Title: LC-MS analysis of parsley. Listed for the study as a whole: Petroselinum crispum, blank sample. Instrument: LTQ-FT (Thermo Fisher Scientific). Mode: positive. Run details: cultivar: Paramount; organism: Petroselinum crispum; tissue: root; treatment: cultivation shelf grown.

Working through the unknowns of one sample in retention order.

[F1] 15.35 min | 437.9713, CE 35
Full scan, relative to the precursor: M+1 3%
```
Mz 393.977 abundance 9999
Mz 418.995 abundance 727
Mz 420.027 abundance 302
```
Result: Likely inorganic or metal-containing ion. A better scan would help confirm this. Estimated probability 0.78.

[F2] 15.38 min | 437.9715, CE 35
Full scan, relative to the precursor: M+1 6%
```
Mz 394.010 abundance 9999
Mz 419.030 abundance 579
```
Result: Likely inorganic or metal-containing ion. A better scan would help confirm this. Estimated probability 0.78.

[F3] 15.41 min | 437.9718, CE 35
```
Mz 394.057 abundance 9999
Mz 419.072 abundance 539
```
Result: Likely inorganic or metal-containing ion. A better scan would help confirm this. Estimated probability 0.78.

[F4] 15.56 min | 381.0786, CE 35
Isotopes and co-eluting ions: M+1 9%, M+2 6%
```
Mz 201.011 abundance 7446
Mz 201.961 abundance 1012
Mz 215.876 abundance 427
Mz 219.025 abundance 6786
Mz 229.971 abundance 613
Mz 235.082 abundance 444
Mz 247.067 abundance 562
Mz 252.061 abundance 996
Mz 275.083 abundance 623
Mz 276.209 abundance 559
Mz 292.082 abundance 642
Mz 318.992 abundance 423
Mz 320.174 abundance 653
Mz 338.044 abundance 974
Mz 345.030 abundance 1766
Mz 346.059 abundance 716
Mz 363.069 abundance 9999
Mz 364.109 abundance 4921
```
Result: Precursor loses H2O to 363.069. No formula scored well. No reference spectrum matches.

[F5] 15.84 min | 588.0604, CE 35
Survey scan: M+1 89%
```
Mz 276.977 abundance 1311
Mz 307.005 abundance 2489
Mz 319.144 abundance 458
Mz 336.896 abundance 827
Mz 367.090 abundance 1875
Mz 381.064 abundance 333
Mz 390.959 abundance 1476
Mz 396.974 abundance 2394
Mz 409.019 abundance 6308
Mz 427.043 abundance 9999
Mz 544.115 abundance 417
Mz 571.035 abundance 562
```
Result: No formula scored well. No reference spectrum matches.

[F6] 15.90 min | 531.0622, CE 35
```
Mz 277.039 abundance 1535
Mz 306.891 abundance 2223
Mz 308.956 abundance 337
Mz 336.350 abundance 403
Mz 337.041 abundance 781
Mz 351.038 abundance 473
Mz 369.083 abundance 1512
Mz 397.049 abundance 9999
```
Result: Likely inorganic or metal-containing ion. A better scan would help confirm this. Estimated probability 0.78.

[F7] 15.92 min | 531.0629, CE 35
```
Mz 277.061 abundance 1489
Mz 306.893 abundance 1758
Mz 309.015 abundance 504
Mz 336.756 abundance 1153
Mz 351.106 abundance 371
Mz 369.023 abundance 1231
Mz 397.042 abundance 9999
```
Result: Likely inorganic or metal-containing ion. A better scan would help confirm this. Estimated probability 0.78.

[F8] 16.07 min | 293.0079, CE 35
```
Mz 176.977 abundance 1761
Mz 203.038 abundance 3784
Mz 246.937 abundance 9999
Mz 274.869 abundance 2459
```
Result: Likely inorganic or metal-containing ion. Estimated probability 0.65.

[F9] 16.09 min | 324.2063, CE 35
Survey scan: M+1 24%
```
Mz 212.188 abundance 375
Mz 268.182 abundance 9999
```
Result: Ion formula probably C20H26N3O+. A better scan would help confirm this. Estimated probability 0.88.
Peak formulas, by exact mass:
268.182 C19H24O+•

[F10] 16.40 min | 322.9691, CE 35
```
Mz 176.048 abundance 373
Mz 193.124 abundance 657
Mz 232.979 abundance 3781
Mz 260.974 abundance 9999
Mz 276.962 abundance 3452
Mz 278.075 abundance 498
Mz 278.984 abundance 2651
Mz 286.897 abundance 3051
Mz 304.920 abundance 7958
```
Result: Likely inorganic or metal-containing ion. Estimated probability 0.65.

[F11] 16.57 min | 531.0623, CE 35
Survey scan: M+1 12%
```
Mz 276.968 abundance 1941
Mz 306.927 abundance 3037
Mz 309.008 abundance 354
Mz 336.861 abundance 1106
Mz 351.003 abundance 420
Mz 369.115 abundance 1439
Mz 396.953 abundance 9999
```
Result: Likely inorganic or metal-containing ion. Estimated probability 0.65.

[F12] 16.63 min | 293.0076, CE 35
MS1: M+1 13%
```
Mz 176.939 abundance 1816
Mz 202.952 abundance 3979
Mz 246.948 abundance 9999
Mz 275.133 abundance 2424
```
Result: Likely inorganic or metal-containing ion. Estimated probability 0.65.

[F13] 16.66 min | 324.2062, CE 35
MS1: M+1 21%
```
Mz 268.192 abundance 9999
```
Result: Ion formula probably C20H26N3O+. A better scan would help confirm this.

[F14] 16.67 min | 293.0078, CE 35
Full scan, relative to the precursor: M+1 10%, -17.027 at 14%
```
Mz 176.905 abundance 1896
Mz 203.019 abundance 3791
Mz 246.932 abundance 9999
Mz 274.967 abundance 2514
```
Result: Likely inorganic or metal-containing ion. Estimated probability 0.65.

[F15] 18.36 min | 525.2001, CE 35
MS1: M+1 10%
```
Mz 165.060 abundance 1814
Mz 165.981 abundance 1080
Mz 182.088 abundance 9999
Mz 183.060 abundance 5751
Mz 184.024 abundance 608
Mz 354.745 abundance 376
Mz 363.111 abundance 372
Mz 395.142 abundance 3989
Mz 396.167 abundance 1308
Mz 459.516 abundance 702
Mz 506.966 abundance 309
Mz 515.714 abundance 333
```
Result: No formula scored well. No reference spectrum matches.

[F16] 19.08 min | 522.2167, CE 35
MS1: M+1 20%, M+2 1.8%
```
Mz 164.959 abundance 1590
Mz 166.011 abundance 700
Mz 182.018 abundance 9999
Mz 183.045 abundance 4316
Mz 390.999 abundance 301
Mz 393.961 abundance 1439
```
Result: Formula candidates: C18H42N3O8P2S+ (score 0.18, explains 81%). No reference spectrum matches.

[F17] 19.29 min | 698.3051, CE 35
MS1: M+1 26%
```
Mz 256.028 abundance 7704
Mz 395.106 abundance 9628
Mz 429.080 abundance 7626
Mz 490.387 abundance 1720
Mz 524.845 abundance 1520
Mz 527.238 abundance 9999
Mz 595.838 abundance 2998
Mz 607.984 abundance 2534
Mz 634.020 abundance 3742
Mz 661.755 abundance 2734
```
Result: Formula candidates: C30H54NO13P2+ (score 0.14, explains 62%). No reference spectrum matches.

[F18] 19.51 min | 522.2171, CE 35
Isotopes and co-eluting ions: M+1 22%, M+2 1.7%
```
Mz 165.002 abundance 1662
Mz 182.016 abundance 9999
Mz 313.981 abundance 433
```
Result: Formula candidates: C26H38NO6P2+ (score 0.30, explains 89%). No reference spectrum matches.

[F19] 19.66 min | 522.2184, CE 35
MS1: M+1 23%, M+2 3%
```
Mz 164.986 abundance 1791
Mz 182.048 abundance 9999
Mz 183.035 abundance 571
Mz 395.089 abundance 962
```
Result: No formula scored well. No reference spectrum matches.

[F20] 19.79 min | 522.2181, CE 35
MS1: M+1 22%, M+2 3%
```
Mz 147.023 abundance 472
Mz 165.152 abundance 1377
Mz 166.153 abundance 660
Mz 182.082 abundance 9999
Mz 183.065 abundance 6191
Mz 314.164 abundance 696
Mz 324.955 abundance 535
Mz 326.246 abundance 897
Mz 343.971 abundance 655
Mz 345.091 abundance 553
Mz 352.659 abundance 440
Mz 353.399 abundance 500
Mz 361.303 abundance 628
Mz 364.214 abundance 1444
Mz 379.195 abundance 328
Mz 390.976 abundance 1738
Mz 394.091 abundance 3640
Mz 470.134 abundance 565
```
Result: Ion formula probably C22H36NO13+. Estimated probability 0.59.
Peak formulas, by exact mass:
183.065 C9H11O4+
182.082 C9H12NO3+

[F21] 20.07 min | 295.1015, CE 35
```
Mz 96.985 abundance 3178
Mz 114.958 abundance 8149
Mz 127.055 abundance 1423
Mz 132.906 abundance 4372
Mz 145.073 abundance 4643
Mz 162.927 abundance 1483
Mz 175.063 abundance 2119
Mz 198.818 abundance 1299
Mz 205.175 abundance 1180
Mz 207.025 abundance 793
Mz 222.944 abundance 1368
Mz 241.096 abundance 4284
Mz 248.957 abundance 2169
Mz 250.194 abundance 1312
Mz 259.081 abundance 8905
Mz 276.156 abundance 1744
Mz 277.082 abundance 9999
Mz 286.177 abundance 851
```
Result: Precursor loses 2 H2O to 259.081. By mass alone: 127.055 C10H7+. No formula scored well. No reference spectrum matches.

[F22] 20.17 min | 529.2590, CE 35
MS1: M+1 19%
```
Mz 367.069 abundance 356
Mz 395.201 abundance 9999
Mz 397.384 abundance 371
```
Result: Formula candidates: C33H37O6+ (score 0.16, explains 45%). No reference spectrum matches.

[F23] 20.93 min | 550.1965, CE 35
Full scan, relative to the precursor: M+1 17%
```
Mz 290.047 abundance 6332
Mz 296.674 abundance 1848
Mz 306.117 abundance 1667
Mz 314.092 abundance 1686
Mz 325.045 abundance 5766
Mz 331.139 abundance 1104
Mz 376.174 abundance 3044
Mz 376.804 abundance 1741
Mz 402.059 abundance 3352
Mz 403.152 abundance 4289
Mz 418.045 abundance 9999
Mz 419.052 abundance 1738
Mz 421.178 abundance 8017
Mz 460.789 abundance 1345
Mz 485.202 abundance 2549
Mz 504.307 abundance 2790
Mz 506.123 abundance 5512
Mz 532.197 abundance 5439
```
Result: Formula candidates: C30H30F2N3O3S+ (score 0.42, explains 65%); C33H29FN3O2S+ (score 0.37, explains 65%). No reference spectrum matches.

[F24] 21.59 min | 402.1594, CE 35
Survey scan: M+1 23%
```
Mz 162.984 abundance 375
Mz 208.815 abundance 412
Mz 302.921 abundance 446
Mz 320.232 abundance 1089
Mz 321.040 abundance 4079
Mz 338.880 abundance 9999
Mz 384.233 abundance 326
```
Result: Ion formula probably C19H24N5O3S+. Much of the strong signal is not assigned to this ion.

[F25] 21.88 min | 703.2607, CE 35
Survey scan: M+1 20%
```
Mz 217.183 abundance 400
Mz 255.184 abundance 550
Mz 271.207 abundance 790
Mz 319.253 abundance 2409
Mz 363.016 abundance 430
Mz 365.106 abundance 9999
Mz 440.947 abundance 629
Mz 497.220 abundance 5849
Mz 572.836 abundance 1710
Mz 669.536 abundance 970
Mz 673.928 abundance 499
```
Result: Formula candidates: C36H42ClF2N2O8+ (score 0.84, explains 74%). Top candidate: [M+H]+ of C36H41ClF2N2O8. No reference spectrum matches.
